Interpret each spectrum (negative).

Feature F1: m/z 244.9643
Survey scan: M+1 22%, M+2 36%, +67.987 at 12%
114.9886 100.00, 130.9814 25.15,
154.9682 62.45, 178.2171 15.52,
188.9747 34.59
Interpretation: Likely inorganic or metal-containing ion. Observed at 0.5 min. Energy setting: 30.

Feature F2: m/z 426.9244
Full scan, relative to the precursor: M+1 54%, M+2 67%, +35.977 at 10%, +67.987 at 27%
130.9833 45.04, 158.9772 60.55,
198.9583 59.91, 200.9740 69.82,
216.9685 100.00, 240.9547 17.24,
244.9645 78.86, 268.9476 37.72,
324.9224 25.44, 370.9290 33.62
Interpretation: Likely inorganic or metal-containing ion. Observed at 0.5 min. Energy setting: 30.

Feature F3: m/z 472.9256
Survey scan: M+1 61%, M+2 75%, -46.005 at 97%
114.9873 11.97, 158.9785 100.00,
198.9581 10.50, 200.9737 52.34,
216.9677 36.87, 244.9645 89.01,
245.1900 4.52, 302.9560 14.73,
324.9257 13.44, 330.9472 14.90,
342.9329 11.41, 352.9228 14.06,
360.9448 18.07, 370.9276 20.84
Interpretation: Likely inorganic or metal-containing ion. Observed at 0.5 min. Energy setting: 30.

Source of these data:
Source: Ipomoea batatas
Instrument: Shimadzu LCMS-9030
Preparation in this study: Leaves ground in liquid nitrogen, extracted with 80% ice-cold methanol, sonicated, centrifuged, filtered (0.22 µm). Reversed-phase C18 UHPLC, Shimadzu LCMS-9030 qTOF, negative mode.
Extract: 80% methanol
Material: leaves
Strain: Bellevue
Method: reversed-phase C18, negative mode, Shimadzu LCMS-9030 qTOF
Sample: sample source: leaves Biological Replication
Data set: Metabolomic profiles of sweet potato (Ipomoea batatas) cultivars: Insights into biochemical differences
